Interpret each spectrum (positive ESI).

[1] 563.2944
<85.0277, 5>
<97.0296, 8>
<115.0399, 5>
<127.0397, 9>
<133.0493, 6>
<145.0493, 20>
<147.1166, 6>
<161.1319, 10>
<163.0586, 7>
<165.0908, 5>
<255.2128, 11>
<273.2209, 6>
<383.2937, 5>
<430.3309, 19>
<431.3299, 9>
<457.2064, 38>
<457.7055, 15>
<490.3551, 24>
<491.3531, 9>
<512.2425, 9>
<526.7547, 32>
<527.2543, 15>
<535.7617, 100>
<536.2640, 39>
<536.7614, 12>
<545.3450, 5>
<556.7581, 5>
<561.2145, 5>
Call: Fragments with one fitting formula: 161.1319 C12H17+, 147.1166 C11H15+, 127.0397 C6H7O3+, 85.0277 C4H5O2+. Retention 253 s.

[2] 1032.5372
<85.0285, 1> [C4H5O2+]
<114.0909, 1> [C6H12NO+]
<115.0394, 1> [C5H7O3+]
<127.0364, 1>
<133.0487, 1> [C5H9O4+]
<144.1384, 1> [C8H18NO+]
<145.0488, 2> [C6H9O4+]
<163.0597, 2> [C6H11O5+]
<241.0730, 1>
<253.1938, 3>
<254.1980, 1>
<271.2045, 1> [C19H27O+]
<295.1027, 1> [C11H19O9+]
<325.1162, 1>
<378.3209, 1> [C20H44NO5+]
<396.3275, 7> [C27H42NO+]
<397.3256, 2>
<414.3375, 11> [C27H44NO2+]
<415.3391, 3>
<416.3372, 1> [C23H46NO5+]
<433.2568, 1> [C25H37O6+]
<576.3882, 4> [C33H54NO7+]
<577.3847, 1>
<870.4747, 1>
<871.4928, 1> [C41H75O19+ loss of C9H7NO2]
<900.4931, 1>
<1014.5250, 1> [C50H80NO20+ loss of H2O]
<1032.5371, 100> [C50H82NO21+ precursor]
Call: [M+H]+ of C50H81NO21; a weak lead is CC1CC(O)C2C(C)C3C(CC4C5CC=C6CC(OC7OC(CO)C(OC8OC(CO)C(O)C(OC9OCC(O)C(O)C9O)C8OC8OC(CO)C(O)C(O)C8O)C(O)C7O)CCC6(C)C5CCC43C)N2C1 or something close to it. Likely class: Steroids and steroid derivatives. Confidence 0.52. Retention 268 s.
Possible structures for C50H81NO21 [M+H]+ (probability): Dehydrotomatine, CC1CCC2(NC1)OC1CC3C4CC=C5CC(OC6OC(CO)C(OC7OC(CO)C(O)C(OC8OCC(O)C(O)C8O)C7OC7OC(CO)C(O)C(O)C7O)C(O)C6O)CCC5(C)C4CCC3(C)C1C2C 29%; CC1CCC2(C)C(=NC1)OC1CC3C4CCC5CC(OC6OC(CO)C(OC7OC(CO)C(O)C(OC8OCC(O)C(O)C8O)C7OC7OC(CO)C(O)C(O)C7O)C(O)C6O)CCC5(C)C4CCC3(C)C12 9%; CC1CC(O)C2C(C)C3C(CC4C5CC=C6CC(OC7OC(CO)C(OC8OC(CO)C(O)C(OC9OCC(O)C(O)C9O)C8OC8OC(CO)C(O)C(O)C8O)C(O)C7O)CCC6(C)C5CCC43C)N2C1 6%; not listed 56%

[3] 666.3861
<114.0529, 11>
<147.1154, 7>
<150.0899, 8>
<161.1324, 13> [C12H17+]
<179.0727, 11> [C13H9N+•]
<192.1058, 8>
<193.0887, 8>
<196.0970, 8> [C10H14NO3+]
<210.1116, 22> [C11H16NO3+]
<255.2112, 57> [C19H27+]
<256.2138, 15>
<257.2253, 5> [C19H29+]
<273.2203, 24> [C19H29O+]
<299.1407, 11>
<300.1436, 6> [C14H22NO6+]
<426.3067, 6> [C20H44NO8+]
<435.2767, 29> [C25H39O6+]
<436.2763, 12>
<448.1855, 15>
<519.3302, 7> [C30H47O7+ loss of C5H9NO4]
<577.3318, 9>
<588.3605, 12>
<606.3622, 100> [C33H52NO9+ loss of C2H4O2]
<607.3661, 44>
<608.3719, 8>
<648.3785, 20>
<649.3774, 7>
<666.3828, 32> [C35H56NO11+ precursor]
Call: Tentative composition C35H56NO11+. Confidence 0.59. Retention 251 s.
Possible structures for C35H55NO11 [M+H]+ (probability): CC(=O)OC1CC(C(=O)O)CNC12OC1CC3C4CCC5CC(OC6OC(CO)C(O)C(O)C6O)CCC5(C)C4CCC3(C)C1C2C (in silico) 11%; not listed 89%

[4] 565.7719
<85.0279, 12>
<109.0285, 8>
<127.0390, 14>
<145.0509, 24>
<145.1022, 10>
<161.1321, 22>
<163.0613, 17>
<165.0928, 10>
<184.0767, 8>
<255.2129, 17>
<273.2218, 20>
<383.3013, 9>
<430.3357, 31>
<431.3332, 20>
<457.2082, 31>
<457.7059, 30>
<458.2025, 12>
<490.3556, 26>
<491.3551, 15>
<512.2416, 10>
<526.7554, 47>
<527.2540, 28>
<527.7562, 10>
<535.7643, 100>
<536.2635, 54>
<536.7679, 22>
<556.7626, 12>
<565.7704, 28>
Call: Fragments with one fitting formula: 161.1321 C12H17+, 145.1022 C11H13+, 85.0279 C4H5O2+. Retention 253 s.

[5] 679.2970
<166.0861, 36> [C9H12NO2+]
<204.0655, 20> [C11H10NO3+]
<297.1228, 12> [C17H17N2O3+]
<299.1389, 17> [C17H19N2O3+]
<315.1342, 17> [C17H19N2O4+]
<325.1183, 43> [C18H17N2O4+]
<326.1215, 10>
<337.1188, 100> [C19H17N2O4+]
<338.1219, 23>
<339.1311, 7> [C14H19N4O6+]
<357.1453, 13> [C19H21N2O5+]
<369.1448, 13> [C20H21N2O5+]
<450.2013, 10> [C25H28N3O5+]
<462.2021, 18> [C26H28N3O5+]
<463.2049, 6>
<464.2183, 47> [C26H30N3O5+]
<465.2219, 16>
<476.1831, 6> [C26H26N3O6+]
<490.1973, 100> [C27H28N3O6+ loss of C8H15NO4]
<491.2009, 39>
<492.2078, 11>
<522.2233, 49> [C28H32N3O7+ loss of C7H11NO3]
<523.2270, 22>
<611.2504, 9> [C34H35N4O7+ loss of CH8O3]
<629.2603, 8> [C34H37N4O8+ loss of CH6O2]
<647.2701, 28> [C34H39N4O9+ loss of CH4O]
<648.2734, 13>
<679.2953, 11> [C35H43N4O10+ precursor]
Call: [M+H]+ of C35H42N4O10; best candidate, uncertain: Hv-NCC-1, COC(=O)C1C(=O)c2c([nH]c(Cc3[nH]c(C=O)c(C)c3CCO)c2C)C1c1[nH]c(CC2NC(=O)C(C(O)CO)=C2C)c(C)c1CCC(=O)O. Likely class: Tetrapyrroles and derivatives. Confidence 0.69. Retention 260 s.
Possible structures for C35H42N4O10 [M+H]+ (probability): Hv-NCC-1, COC(=O)C1C(=O)c2c([nH]c(Cc3[nH]c(C=O)c(C)c3CCO)c2C)C1c1[nH]c(CC2NC(=O)C(C(O)CO)=C2C)c(C)c1CCC(=O)O 69%; not listed 31%

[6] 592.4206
<84.0804, 1> [C5H10N+]
<128.1067, 1> [C7H14NO+]
<129.1060, 1>
<138.1261, 2>
<140.1427, 2> [C9H18N+]
<145.0481, 1>
<147.1157, 1>
<159.1117, 1>
<161.1312, 3>
<162.1341, 1>
<255.2123, 5> [C19H27+]
<256.2125, 2>
<435.2730, 1> [C25H39O6+ loss of C9H19NO]
<493.2780, 1>
<574.4105, 8> [C34H56NO6+ loss of H2O]
<575.4082, 4>
<589.3068, 1>
<592.4210, 100> [C34H58NO7+ precursor]
Call: Tentative composition C34H58NO7+. This scan alone may not settle the call. Confidence 0.83. Retention 282 s.
Possible structures for C34H57NO7 [M+H]+ (probability): CC(C)CCCC(C)C1CCC2C3CC=C4CC(OC(=O)OCC5OC(O)C(N)C(O)C5O)CCC4(C)C3CCC12C 15%; CC(CCC(=O)OCC(=O)OC(C)(C)C1CCNCC1)C1CCC2C3C(O)CC4CC(O)CCC4(C)C3CC(O)C12C 5%; Myxovirescin R, CCCC1OC(=O)C(C)=CC(C)CCCCC(=O)CCCC(CC)C=CC=C(C)CCC(O)C(O)CC(O)CNC1=O 3%; not listed 77%

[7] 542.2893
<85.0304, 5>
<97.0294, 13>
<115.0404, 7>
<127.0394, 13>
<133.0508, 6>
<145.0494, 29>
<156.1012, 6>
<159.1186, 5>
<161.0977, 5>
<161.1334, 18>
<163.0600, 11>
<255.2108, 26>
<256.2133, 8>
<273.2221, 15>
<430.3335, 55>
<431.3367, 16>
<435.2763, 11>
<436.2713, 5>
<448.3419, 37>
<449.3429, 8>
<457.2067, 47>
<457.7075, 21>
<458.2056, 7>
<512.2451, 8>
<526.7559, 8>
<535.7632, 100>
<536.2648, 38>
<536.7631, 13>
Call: Fragments with one fitting formula: 161.1334 C12H17+, 127.0394 C6H7O3+. Retention 247 s.

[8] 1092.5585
<115.0384, 2>
<127.0385, 2>
<133.0495, 2>
<145.0492, 5> [C6H9O4+]
<149.0962, 4> [C10H13O+]
<163.0602, 6> [C6H11O5+]
<166.1227, 2>
<255.2112, 6> [C19H27+]
<256.2135, 1>
<259.0805, 1>
<273.2206, 6> [C19H29O+]
<295.1026, 3>
<325.1134, 3>
<367.3011, 2>
<385.3093, 2>
<414.3371, 3>
<435.2751, 2>
<474.3581, 1>
<576.3892, 2>
<1003.5091, 2>
<1004.5163, 1>
<1032.5382, 88> [C50H82NO21+ loss of C2H4O2]
<1033.5406, 49> [C50H83NO21+•]
<1034.5432, 15>
<1035.5460, 4>
<1074.5475, 2>
<1075.5488, 1>
<1092.5591, 100> [C52H86NO23+ precursor]
Call: Tentative composition C52H86NO23+. Confidence 0.53. Retention 270 s.
Possible structures for C52H85NO23 [M+H]+ (probability): CC(=O)OC1CC(C)CNC12OC1CC3C4CCC5CC(OC6OC(CO)C(OC7OC(CO)C(O)C(OC8OCC(O)C(O)C8O)C7OC7OC(CO)C(O)C(O)C7O)C(O)C6O)CCC5(C)C4CCC3(C)C1C2C 40%; not listed 60%

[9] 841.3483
<163.0389, 100> [C9H7O3+]
<166.0841, 7>
<204.0658, 14> [C11H10NO3+]
<299.1377, 7> [C17H19N2O3+]
<307.0828, 8>
<315.1378, 12> [C22H19O2+]
<325.1206, 21> [C21H15N3O+•]
<337.1214, 34>
<357.1398, 10>
<462.1959, 7>
<464.2169, 43> [C26H30N3O5+]
<465.2208, 7>
<490.1953, 64>
<491.1982, 21>
<492.1986, 7>
<508.2038, 9> [C21H34NO13+]
<509.2090, 7>
<522.2262, 61>
<523.2327, 10>
<611.2500, 10> [C33H39O11+]
<627.2471, 14>
<628.2542, 7>
<629.2571, 8>
<647.2712, 34>
<648.2769, 18> [C31H42N3O12+ loss of C10H11NO3]
<679.2968, 24>
<680.2980, 17> [C39H42N3O8+ loss of C2H11NO7]
<810.3319, 6>
Call: Likely formula C41H52N4O15 ([M+H]+, ion C41H53N4O15+). Confidence 0.70. Retention 250 s.
Possible structures for C41H52N4O15 [M+H]+ (probability): COC(=O)C1C(=O)c2c([nH]c(Cc3[nH]c(C=O)c(C)c3CCOC3OC(CO)C(O)C(O)C3O)c2C)C1c1[nH]c(CC2NC(=O)C(C(O)CO)=C2C)c(C)c1CCC(=O)O 28%; not listed 72%

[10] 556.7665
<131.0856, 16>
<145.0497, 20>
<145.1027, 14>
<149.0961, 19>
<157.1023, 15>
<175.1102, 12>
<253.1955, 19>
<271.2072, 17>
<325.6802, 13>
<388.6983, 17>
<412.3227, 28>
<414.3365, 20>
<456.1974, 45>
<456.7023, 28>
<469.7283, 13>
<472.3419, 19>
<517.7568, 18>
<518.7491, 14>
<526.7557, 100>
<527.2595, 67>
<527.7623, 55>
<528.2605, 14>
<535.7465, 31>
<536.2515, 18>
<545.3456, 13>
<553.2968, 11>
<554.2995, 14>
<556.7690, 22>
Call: Losses from the precursor: CH2O to 526.7557. Fragments with one fitting formula: 131.0856 C10H11+. Retention 267 s.

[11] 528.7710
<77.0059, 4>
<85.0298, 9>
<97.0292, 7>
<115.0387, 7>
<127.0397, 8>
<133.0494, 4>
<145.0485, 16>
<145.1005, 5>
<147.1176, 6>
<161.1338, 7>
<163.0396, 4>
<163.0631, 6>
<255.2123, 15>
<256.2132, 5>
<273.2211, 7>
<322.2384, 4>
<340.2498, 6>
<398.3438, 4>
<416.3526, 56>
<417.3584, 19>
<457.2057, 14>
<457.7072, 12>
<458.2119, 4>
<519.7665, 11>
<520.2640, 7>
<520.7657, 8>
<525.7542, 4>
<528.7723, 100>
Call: Fragments with one fitting formula: 147.1176 C11H15+, 145.1005 C11H13+, 127.0397 C6H7O3+, 115.0387 C5H7O3+, 97.0292 C5H5O2+. Retention 255 s.

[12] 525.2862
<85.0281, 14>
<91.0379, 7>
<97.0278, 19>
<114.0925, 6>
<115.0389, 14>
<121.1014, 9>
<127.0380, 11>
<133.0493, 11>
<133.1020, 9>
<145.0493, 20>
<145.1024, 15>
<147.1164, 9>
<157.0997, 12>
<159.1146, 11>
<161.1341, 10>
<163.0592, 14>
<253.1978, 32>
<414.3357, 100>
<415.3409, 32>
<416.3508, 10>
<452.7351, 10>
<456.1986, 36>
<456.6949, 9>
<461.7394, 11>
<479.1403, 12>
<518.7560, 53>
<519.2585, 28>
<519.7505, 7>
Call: Fragments with one fitting formula: 147.1164 C11H15+, 133.1020 C10H13+, 121.1014 C9H13+, 115.0389 C5H7O3+, 85.0281 C4H5O2+. Retention 269 s.

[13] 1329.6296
<97.0288, 4>
<115.0403, 3>
<127.0377, 4>
<133.0498, 8> [C5H9O4+]
<145.0490, 14> [C6H9O4+]
<163.0604, 19> [C6H11O5+]
<259.0810, 5> [C11H15O7+]
<265.0916, 5> [C10H17O8+]
<273.2219, 9> [C19H29O+]
<295.1034, 22> [C11H19O9+]
<296.1060, 4>
<325.1124, 15> [C12H21O10+]
<397.3108, 5> [C27H41O2+]
<399.3259, 14> [C27H43O2+]
<400.3319, 4>
<415.3210, 43> [C27H43O3+]
<416.3239, 16>
<417.3365, 100> [C27H45O3+]
<418.3400, 26>
<419.3396, 4>
<577.3746, 13>
<578.3730, 5>
<579.3890, 37>
<580.3935, 14>
<581.3963, 3>
<711.4316, 4>
<741.4496, 3>
<1329.6456, 4> [C61H101O31+ precursor]
Call: Tentative composition C61H101O31+. Confidence 0.53. Retention 265 s.

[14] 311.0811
<92.0499, 10> [C6H6N+ (*c1ccc(N)cc1)]
<93.0567, 1>
<108.0446, 42> [C6H6NO+]
<109.0480, 2>
<110.0601, 2>
<124.0503, 1>
<126.0660, 1>
<127.0501, 4>
<141.0530, 5>
<154.0611, 12> [C6H8N3O2+ (*Nc1cc(OC)nc(OC)n1)]
<155.0686, 7>
<156.0113, 36> [C6H6NO2S+ (*S(=O)(=O)c1ccc(N)cc1)]
<156.0768, 100> [C6H10N3O2+ (*Nc1cc(OC)nc(OC)n1)]
<157.0139, 2>
<157.0485, 3>
<157.0793, 5>
<158.0063, 1>
<173.0582, 9>
<218.0232, 8> [C6H8N3O4S+ (*S(=O)(=O)Nc1cc(OC)nc(OC)n1)]
<230.0801, 5>
<245.1030, 11> [C12H13N4O2+ loss of H2O2S]
<246.1050, 1>
<311.0807, 15> [C12H15N4O4S+ precursor]
Call: [M+H]+ of C12H14N4O4S, probably Sulfadimethoxine, COc1cc(NS(=O)(=O)c2ccc(N)cc2)nc(OC)n1. Likely class: Benzene and substituted derivatives. Confidence 0.79. Retention 260 s.
Possible structures for C12H14N4O4S [M+H]+ (probability): Sulfadimethoxine, COc1cc(NS(=O)(=O)c2ccc(N)cc2)nc(OC)n1 79%; sulphamoprine, COc1cc(OC)nc(NS(=O)(=O)c2ccc(N)cc2)n1 9%; Sulfadoxine, COc1ncnc(NS(=O)(=O)c2ccc(N)cc2)c1OC 5%; not listed 7%

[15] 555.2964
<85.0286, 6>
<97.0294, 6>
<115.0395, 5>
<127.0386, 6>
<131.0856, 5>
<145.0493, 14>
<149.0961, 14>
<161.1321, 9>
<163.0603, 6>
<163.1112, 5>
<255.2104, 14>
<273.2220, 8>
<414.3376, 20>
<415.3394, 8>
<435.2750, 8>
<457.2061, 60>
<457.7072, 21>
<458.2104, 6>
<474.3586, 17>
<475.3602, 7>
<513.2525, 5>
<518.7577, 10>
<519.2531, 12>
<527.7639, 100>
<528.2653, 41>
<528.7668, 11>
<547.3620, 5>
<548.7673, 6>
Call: Fragments with one fitting formula: 161.1321 C12H17+, 131.0856 C10H11+, 85.0286 C4H5O2+. Retention 270 s.

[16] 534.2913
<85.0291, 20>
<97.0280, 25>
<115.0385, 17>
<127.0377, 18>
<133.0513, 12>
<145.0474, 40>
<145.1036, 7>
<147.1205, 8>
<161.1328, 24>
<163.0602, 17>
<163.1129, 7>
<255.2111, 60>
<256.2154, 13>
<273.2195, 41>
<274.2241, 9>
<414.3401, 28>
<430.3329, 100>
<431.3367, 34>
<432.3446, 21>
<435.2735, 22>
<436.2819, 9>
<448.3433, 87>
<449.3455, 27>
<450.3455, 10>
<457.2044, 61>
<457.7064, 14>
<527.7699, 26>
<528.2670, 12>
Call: Fragments with one fitting formula: 161.1328 C12H17+, 115.0385 C5H7O3+, 85.0291 C4H5O2+. Retention 246 s.

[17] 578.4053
<70.0652, 1> [C4H8N+]
<114.0923, 3> [C6H12NO+]
<126.1277, 1> [C8H16N+]
<127.1103, 1>
<135.0459, 1>
<145.0708, 1>
<145.1016, 1> [C11H13+]
<147.0455, 2>
<147.1161, 3> [C11H15+]
<159.0836, 2>
<159.1166, 1> [C12H15+]
<161.0614, 8>
<161.1332, 6> [C12H17+]
<173.1317, 1> [C13H17+]
<205.0890, 1>
<255.2110, 18> [C19H27+]
<256.2135, 5>
<273.2193, 3>
<274.2251, 1>
<379.2494, 2> [C22H35O5+ loss of C11H21NO2]
<435.2754, 4> [C25H39O6+ loss of C8H17NO]
<436.2820, 2> [C25H40O6+•]
<525.3053, 1>
<560.3942, 9> [C33H54NO6+ loss of H2O]
<561.3964, 3>
<562.4042, 1>
<576.3898, 2>
<578.4054, 100> [C33H56NO7+ precursor]
Call: [M+H]+ of C33H55NO7; a weak lead is CC1CCC2(NC1)OC1CC3C4CCC5CC(OC6OC(CO)C(O)C(O)C6O)CCC5(C)C4CCC3(C)C1C2C or something close to it. Likely class: Steroids and steroid derivatives. Confidence 0.68. Retention 255 s.
Possible structures for C33H55NO7 [M+H]+ (probability): CC1CCC2(NC1)OC1CC3C4CCC5CC(OC6OC(CO)C(O)C(O)C6O)CCC5(C)C4CCC3(C)C1C2C 68%; not listed 32%

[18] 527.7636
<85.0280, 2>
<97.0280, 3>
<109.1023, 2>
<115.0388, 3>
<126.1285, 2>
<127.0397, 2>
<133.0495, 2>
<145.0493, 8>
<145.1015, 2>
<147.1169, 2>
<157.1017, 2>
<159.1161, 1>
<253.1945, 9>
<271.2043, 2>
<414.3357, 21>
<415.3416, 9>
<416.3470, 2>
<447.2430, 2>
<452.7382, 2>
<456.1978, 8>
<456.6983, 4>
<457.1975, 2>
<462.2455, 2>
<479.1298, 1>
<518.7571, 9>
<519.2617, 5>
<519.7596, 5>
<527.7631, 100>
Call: Fragments with one fitting formula: 159.1161 C12H15+, 157.1017 C12H13+, 147.1169 C11H15+, 145.1015 C11H13+, 127.0397 C6H7O3+, 126.1285 C8H16N+, 115.0388 C5H7O3+, 85.0280 C4H5O2+. Retention 269 s.

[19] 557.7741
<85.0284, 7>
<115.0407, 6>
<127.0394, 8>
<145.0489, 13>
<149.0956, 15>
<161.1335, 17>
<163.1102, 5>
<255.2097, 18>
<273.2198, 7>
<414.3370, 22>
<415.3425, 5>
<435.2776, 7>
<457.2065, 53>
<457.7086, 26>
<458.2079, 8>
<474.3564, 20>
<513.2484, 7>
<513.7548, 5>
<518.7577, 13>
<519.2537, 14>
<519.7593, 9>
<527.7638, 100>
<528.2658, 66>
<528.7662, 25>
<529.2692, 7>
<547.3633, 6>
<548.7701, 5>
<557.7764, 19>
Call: Losses from the precursor: CH2O to 527.7638. Fragments with one fitting formula: 161.1335 C12H17+, 127.0394 C6H7O3+, 85.0284 C4H5O2+. Retention 275 s.

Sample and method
Source given for the study: food metagenome
Acquired on: maXis
Study design: Food and beverage samples (tea, coffee, tomato, meat, milk and yogurt) were profiled by untargeted LC-MS/MS as part of a FoodOmics class project. The design is mainly a survey of food types, with some time-course tomato samples.
Sample metadata: material: tomato; method: C18 reversed-phase UHPLC, maXis Impact, positive mode; extract: ethanol
Title: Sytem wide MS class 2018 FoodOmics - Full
